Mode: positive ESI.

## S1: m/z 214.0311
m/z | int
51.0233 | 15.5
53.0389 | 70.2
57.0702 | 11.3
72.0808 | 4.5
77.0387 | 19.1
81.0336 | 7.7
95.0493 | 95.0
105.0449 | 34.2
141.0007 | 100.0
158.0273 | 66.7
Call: Not annotated. The spectrum may be mixed. RT 8.4 min. CE 57.

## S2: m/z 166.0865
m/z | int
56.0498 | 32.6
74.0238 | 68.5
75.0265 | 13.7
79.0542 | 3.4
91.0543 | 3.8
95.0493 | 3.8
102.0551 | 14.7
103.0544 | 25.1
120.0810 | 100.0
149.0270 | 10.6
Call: Losses from the precursor: CH2O2 to 120.0810. Main product ions: 120.0810 C8H10N+, 103.0544 C8H7+, 74.0238 C2H4NO2+, 56.0498 C3H6N+. [M+H]+ of C9H11NO2, probably Phenylalanine, NC(Cc1ccccc1)C(=O)O. (p = 0.85) The spectrum may be mixed. RT 8.5 min. CE 57.
Ranked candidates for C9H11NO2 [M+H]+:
  Phenylalanine, NC(Cc1ccccc1)C(=O)O (85%)
  other (15%)

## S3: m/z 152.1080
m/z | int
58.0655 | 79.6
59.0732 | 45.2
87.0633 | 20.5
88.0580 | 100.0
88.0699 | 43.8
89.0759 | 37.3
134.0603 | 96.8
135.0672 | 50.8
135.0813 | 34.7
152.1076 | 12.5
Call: Losses from the precursor: NH3 to 135.0813. Fragment formulas: 135.0813 C9H11O+, 58.0655 C3H8N+. Likely formula C9H13NO ([M+H]+, ion C9H14NO+). The spectrum may be mixed. RT 8.5 min. CE 57.

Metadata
Species named by the depositors: Eggerthella lenta
Mass spectrometer: Thermo Q Exactive HF hybrid Orbitrap
Run details: sample: HR_c_TP4i_2; material: Bacterial culture supernatant; time: 56; time point: TP4; chromatography: HILIC; ACQUITY UPLC BEH Amide (150 x 2.1mm,1.7um); arg group: HR
Project: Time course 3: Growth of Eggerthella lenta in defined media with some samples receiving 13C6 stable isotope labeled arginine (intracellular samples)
